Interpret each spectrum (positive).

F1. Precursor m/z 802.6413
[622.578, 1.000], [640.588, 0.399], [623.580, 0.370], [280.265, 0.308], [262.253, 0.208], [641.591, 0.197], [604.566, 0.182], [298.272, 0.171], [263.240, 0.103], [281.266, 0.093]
Tentatively the lipid HexCer 39:1;O4 (C45H87NO10, [M+H]+). It comes off at 11.0 min.
Fragment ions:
  m/z 640.588 C39H78NO5+
  m/z 622.578 C39H76NO4+
  m/z 604.566 C39H74NO3+
  m/z 280.265 C18H34NO+
  m/z 262.253 C18H32N+

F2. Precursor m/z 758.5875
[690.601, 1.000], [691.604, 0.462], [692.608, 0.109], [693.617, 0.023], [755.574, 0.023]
Candidate ion formulas, none certain: C45H80N3O4S+ 0.14. It comes off at 12.8 min.

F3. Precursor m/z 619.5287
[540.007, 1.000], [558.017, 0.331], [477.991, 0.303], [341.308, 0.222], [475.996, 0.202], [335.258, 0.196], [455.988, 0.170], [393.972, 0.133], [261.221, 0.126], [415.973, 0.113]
The ion is C39H71O5+. Some main peaks are unassigned, so the spectrum may be mixed. It comes off at 11.3 min.

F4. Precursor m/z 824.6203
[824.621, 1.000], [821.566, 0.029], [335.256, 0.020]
The ion is C45H87NNaO10+. Another ion of the same compound would help confirm this. It comes off at 11.0 min.

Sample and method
Source given for the study: food metagenome
MS platform: maXis
Extract: ethanol-water
Material: food
Method: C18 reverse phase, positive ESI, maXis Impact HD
Title: GFOP - Food - Plate1-26;28
